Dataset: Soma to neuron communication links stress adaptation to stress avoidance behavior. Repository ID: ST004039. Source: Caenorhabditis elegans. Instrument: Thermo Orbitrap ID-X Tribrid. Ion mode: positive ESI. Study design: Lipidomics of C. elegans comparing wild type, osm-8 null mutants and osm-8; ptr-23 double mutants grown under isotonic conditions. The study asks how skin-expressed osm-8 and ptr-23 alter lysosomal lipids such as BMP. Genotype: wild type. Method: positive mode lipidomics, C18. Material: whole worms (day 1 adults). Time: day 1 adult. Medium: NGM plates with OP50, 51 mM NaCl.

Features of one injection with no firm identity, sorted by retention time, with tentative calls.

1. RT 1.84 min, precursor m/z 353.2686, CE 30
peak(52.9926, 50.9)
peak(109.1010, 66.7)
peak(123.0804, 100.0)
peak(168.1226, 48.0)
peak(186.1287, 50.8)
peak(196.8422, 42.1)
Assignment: Composition C21H37O4+; not identified further. This scan alone may not settle the call. The spectrum may be mixed.

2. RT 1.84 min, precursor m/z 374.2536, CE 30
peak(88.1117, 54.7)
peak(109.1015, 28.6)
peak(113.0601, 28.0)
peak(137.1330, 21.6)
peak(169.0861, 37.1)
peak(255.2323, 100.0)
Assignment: Best ion formula, uncertain: C19H36NO6+. Estimated probability 0.57. The spectrum may be mixed.
Annotated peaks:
255.2323 C16H31O2+
169.0861 C9H13O3+
137.1330 C10H17+
113.0601 C6H9O2+
109.1015 C8H13+

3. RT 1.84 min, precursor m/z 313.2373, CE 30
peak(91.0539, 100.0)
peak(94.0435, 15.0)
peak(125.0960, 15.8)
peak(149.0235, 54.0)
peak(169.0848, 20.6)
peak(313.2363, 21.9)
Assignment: C18H33O4+; most likely C18H32O4 as [M+H]+. No structure assigned. Estimated probability 0.73. The spectrum may be mixed.
Annotated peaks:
313.2363 C18H33O4+ (precursor)
169.0848 C9H13O3+
125.0960 C8H13O+
91.0539 C7H7+

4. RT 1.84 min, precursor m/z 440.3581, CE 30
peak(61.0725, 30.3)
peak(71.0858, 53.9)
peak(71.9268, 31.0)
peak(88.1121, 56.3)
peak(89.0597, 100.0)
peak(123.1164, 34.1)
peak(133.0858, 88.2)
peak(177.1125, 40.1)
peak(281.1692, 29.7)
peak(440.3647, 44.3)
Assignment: Best ion formula, uncertain: C22H50NO7+. Estimated probability 0.55. The spectrum may be mixed.
Annotated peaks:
177.1125 C8H17O4+
133.0858 C6H13O3+
123.1164 C9H15+
89.0597 C4H9O2+
71.0858 C5H11+

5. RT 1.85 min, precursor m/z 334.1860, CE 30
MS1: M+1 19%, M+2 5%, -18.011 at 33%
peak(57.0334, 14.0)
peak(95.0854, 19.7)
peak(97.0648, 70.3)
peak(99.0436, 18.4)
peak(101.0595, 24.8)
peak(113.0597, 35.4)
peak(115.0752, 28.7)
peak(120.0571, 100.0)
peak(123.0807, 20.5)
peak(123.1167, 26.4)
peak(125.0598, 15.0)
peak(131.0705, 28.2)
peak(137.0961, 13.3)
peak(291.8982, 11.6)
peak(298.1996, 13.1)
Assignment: Composition C15H28NO7+; not identified further. This scan alone may not settle the call. Estimated probability 0.95.
Annotated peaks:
137.0961 C9H13O+
131.0705 C6H11O3+
125.0598 C7H9O2+
123.1167 C9H15+
123.0807 C8H11O+
120.0571 C8H8O+•
115.0752 C6H11O2+
113.0597 C6H9O2+
101.0595 C5H9O2+
99.0436 C5H7O2+
97.0648 C6H9O+
95.0854 C7H11+
57.0334 C3H5O+

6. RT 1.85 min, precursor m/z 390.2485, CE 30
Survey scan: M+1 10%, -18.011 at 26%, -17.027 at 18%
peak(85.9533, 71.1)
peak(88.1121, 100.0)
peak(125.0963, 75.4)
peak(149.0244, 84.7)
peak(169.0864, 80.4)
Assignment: Best ion formula, uncertain: C19H36NO7+. This scan alone may not settle the call. Estimated probability 0.74.
Annotated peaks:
169.0864 C9H13O3+
125.0963 C8H13O+
88.1121 C5H14N+

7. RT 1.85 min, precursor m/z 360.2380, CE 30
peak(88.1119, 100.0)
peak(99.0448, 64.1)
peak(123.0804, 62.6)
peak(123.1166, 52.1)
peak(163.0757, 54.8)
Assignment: Best ion formula, uncertain: C18H34NO6+. This scan alone may not settle the call. Estimated probability 0.83. The spectrum may be mixed.
Annotated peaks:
163.0757 C10H11O2+
123.1166 C9H15+
123.0804 C8H11O+
99.0448 C5H7O2+
88.1119 C5H14N+

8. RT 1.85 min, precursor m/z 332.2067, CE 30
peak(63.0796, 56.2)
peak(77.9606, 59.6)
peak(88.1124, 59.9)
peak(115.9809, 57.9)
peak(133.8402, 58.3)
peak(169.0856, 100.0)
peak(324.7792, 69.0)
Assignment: Best ion formula, uncertain: C16H30NO6+. This scan alone may not settle the call. Much of the strong signal is not assigned to this ion. The spectrum may be mixed.

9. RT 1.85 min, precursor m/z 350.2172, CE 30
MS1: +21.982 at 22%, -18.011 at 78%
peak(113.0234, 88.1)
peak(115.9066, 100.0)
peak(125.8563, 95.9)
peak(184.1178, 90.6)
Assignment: Composition C16H32NO7+; not identified further. This scan alone may not settle the call. Much of the strong signal is not assigned to this ion.

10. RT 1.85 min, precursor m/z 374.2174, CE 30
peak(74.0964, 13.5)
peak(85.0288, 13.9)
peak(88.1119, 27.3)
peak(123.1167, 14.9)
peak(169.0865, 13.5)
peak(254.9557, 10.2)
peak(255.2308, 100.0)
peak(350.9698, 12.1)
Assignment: Best ion formula, uncertain: C18H32NO7+. This scan alone may not settle the call. Estimated probability 0.84. The spectrum may be mixed.
Annotated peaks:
255.2308 C16H31O2+
169.0865 C9H13O3+
123.1167 C9H15+
88.1119 C5H14N+
85.0288 C4H5O2+
74.0964 C4H12N+

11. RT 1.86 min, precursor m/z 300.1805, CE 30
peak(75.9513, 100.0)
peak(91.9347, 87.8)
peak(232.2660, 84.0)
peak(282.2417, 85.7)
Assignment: Composition C15H26NO5+; not identified further. This scan alone may not settle the call. Much of the strong signal is not assigned to this ion. The spectrum may be mixed.

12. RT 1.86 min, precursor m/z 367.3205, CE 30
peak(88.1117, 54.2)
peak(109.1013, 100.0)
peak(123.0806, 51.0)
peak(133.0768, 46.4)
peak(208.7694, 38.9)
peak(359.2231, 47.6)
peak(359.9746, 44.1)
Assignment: Composition C23H43O3+; not identified further. This scan alone may not settle the call. Much of the strong signal is not assigned to this ion. The spectrum may be mixed.

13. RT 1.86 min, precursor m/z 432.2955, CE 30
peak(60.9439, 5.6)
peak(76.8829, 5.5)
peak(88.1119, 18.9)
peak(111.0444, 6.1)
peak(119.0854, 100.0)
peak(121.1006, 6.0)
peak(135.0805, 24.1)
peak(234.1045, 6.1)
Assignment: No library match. Formula candidates: C22H42NO7+, score 0.81. If C22H42NO7+: main product ions: 135.0805 C9H11O+, 121.1006 C9H13+, 119.0854 C9H11+, 111.0444 C6H7O2+. The spectrum may be mixed.

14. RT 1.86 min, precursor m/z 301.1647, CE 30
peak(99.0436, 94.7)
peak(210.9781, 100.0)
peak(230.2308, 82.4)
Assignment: Best ion formula, uncertain: C15H25O6+. This ion alone may not settle the call. The spectrum may be mixed.

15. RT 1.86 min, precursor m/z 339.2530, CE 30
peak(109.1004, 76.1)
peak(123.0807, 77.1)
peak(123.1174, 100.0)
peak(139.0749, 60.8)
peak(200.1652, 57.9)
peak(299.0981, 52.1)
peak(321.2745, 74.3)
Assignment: Best ion formula, uncertain: C20H35O4+. Estimated probability 0.84. The spectrum may be mixed.
Annotated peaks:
139.0749 C8H11O2+
123.1174 C9H15+
123.0807 C8H11O+
109.1004 C8H13+
Possible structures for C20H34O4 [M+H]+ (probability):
Nuapapuin a methyl ester, COC(=O)C(C)C1CCC(C)(CCC2=C(C)CCCC2(C)C)OO1: 0.43
CCC(C)(C)C(=O)OC1(C2COC(=O)C2)CC(C)(C)CC(C)(C)C1: 0.03
other: 0.54
